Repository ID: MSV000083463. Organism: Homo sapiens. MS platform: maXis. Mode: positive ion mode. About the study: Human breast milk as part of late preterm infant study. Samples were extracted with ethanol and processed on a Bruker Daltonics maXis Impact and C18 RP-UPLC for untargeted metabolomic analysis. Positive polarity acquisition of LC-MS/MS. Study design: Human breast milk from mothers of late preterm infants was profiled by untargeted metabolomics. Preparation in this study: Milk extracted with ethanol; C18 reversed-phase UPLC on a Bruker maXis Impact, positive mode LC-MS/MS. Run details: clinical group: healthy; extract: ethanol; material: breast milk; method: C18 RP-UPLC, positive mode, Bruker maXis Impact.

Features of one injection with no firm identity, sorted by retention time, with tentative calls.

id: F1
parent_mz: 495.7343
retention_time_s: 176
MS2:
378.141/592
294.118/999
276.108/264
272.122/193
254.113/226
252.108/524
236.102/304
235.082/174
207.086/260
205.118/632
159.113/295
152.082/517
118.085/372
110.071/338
Small ions: 118.085 C5H12NO2+.

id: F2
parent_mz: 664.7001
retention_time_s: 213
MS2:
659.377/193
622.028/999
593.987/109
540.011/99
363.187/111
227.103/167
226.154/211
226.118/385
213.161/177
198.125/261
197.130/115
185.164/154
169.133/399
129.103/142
Small ions: 169.133 C9H17N2O+, 129.103 C6H13N2O+.

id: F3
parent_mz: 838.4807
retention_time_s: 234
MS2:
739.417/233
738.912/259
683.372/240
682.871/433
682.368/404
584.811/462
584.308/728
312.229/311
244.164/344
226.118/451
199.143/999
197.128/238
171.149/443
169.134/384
Small ions: 171.149 C9H19N2O+, 169.134 C9H17N2O+.

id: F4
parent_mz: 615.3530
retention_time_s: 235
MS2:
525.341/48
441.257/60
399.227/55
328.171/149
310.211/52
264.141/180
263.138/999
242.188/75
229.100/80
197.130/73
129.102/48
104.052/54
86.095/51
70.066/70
Small ions: 86.095 C5H12N+, 70.066 C4H8N+.

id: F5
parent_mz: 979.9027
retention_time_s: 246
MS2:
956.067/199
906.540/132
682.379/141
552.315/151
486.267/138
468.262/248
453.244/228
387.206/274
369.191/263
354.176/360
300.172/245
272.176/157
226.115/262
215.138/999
Unassigned.

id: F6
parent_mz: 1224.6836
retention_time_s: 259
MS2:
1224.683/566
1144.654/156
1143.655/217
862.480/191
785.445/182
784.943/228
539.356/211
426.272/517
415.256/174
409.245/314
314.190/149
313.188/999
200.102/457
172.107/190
Small ions: 172.107 C7H14N3O2+.

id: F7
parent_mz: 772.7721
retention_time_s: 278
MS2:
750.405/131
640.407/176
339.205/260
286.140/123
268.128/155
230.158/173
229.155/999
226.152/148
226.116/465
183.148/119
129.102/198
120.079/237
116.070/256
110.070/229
Small ions: 116.070 C5H10NO2+, 110.070 C5H8N3+.

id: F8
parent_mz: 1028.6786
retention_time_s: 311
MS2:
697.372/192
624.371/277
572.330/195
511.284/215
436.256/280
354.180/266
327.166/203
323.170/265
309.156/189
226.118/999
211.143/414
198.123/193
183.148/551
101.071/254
Small ions: 101.071 C4H9N2O+.

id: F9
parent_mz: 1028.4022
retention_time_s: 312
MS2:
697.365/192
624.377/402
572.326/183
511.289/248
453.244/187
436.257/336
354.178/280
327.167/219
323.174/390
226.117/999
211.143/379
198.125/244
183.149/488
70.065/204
Small ions: 70.065 C4H8N+.

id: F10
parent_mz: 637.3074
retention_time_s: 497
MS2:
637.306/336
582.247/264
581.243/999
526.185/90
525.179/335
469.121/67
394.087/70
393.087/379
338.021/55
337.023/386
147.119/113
Best ion formula, uncertain: C33H51O8P2+.
Assigned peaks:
525.179 = C25H35O8P2+ (loss of C8H16)
581.243 = C29H43O8P2+ (loss of C4H8)
637.306 = C33H51O8P2+ precursor
Structure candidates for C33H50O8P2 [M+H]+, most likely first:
47% CC(C)(C)c1ccc(OP2(=O)OCC3(CO2)COP(=O)(Oc2ccc(C(C)(C)C)cc2C(C)(C)C)OC3)c(C(C)(C)C)c1
53% none of these
